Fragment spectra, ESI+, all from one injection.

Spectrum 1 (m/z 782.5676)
782.564 17 C44H81NO8P+ (precursor)
780.538 7
747.574 2
725.582 3
724.489 3
723.486 6
722.558 2
722.495 3
721.473 5
666.496 2
600.509 2
599.496 11
598.496 3
597.491 9
577.508 5
575.506 5 C37H67O4+
543.367 3
542.520 2
478.334 2
200.237 2
186.075 4
185.075 7
184.073 100
157.118 2
146.982 10 C4H4O4P+
137.875 2
124.998 5
86.097 3
What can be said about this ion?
Ion formula probably C44H81NO8P+. Class: Glycerophospholipids. Eluted at 509 s.

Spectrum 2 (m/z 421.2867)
421.283 8 C27H37N2O2+ (precursor)
419.282 6
405.293 6
390.366 7
378.103 6
363.175 6
361.176 6
355.050 9
350.195 30
321.176 9
309.157 19 C19H21N2O2+ (C8H16 lost)
306.322 6
278.116 7 C18H16NO2+ (C9H21N lost)
253.096 8 C15H13N2O2+ (C12H24 lost)
252.082 17
251.081 100 C15H11N2O2+ (C12H26 lost)
239.080 7 C14H11N2O2+ (C13H26 lost)
225.079 6
224.137 8
223.079 6
221.136 8
189.133 7
184.071 11
184.009 6
164.997 6
150.027 8
142.104 8
123.119 7
Which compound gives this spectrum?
Ion formula probably C27H37N2O2+. Eluted at 618 s.
Possible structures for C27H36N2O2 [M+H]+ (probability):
  0.18 CCCCC(CC)CNc1ccc(NCCC(C)C)c2c1C(=O)c1ccccc1C2=O
  0.13 1-(2-ethylhexylamino)-4-(pentylamino)anthracene-9,10-dione, CCCCCNc1ccc(NCC(CC)CCCC)c2c1C(=O)c1ccccc1C2=O
  0.69 not listed

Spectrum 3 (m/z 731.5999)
633.566 9 C36H78N2O4P+ (C5H6O2 lost)
606.242 9
589.537 10
587.527 9
548.470 9
547.456 9 C30H64N2O4P+ (C11H20O2 lost)
437.191 7
348.230 8
341.194 7
338.276 7
333.209 8
320.274 9
279.927 8
251.236 8 C17H31O+
244.973 9
205.189 8 C10H25N2O2+
186.015 10 C3H9NO6P+
185.074 14
184.073 100
177.109 15
160.900 7
140.068 10
138.052 7
125.122 9
124.998 9 C4HN2O3+
117.088 7
104.107 9 C5H14NO+
98.105 8
Annotation?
Ion formula probably C41H84N2O6P+. This scan alone may not settle the call. Eluted at 450 s.

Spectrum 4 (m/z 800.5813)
800.572 5 C44H83NO9P+ (precursor)
798.547 6
797.628 6
797.581 5
797.523 4
745.476 6
661.616 5 C43H81O4+ (CH2NO5P lost)
661.531 4 C41H74O4P+ (C3H9NO5 lost)
660.133 3
659.609 4
655.575 4
546.401 4
478.328 3
463.361 3
367.239 4
340.286 4
293.151 4
204.087 6 C8H14NO5+
185.076 7
184.072 100
164.009 3
146.984 10 C4H4O4P+
141.122 3
138.087 4
125.000 3
95.082 4
86.094 11
81.067 4
What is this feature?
Probably PC 36:3;O, C44H82NO9P, as [M+H]+. Eluted at 563 s.

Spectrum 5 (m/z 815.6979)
813.528 6
773.519 5
772.513 6
759.546 7
757.549 7
756.011 5
691.458 6
673.619 5
647.577 5 C38H80O5P+ (C9H16N2O lost)
633.584 5
618.616 5 C41H80NO2+ (C6H16NO4P lost)
617.623 5 C42H81O2+ (C5H15N2O4P lost)
617.501 6 C34H70N2O5P+ (C13H26O lost)
525.382 5
468.249 5
283.267 6
277.045 5
264.270 6 C18H34N+
207.998 6
187.082 5 C4H16N2O4P+
185.073 11
184.073 100
175.131 5 C9H19O3+
169.190 5
155.010 6 C3H8O5P+
146.977 5
128.147 6
124.100 5
Best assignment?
Probably SM 42:1;O2, C47H95N2O6P, as [M+H]+. Eluted at 630 s.

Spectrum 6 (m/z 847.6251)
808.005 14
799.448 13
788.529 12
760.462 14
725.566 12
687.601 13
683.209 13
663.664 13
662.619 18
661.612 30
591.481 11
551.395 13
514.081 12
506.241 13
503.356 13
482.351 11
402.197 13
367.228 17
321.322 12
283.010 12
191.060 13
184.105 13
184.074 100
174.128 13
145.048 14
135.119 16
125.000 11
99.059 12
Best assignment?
A weak lead: PS 40:1, C46H88NO10P, [M+H]+. The selected precursor is its M+1 isotope peak. Eluted at 459 s.

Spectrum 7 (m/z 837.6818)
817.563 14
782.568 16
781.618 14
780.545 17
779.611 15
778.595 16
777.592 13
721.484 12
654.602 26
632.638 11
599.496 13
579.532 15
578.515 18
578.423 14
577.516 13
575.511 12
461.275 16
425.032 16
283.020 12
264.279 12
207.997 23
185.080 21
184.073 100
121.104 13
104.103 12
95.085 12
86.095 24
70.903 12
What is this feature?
Ion formula probably C49H94N2O6P+. Eluted at 490 s.

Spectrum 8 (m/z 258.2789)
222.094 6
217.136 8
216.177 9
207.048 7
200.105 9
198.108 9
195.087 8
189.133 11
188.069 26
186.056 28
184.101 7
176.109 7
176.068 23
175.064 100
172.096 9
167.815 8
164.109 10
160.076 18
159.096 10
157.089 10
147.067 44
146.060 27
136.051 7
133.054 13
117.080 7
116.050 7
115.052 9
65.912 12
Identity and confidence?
Ion formula probably C16H36NO+. Some main peaks are unassigned, so the spectrum may be mixed. Eluted at 608 s.

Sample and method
Species named by the depositors: Homo sapiens
Acquired on: maXis
Preparation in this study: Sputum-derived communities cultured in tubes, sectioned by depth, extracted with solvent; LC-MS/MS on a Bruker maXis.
This injection: material: sputum culture section; treatment: untreated
Project: 3D WinCF Tubes
Keywords: cystic fibrosis
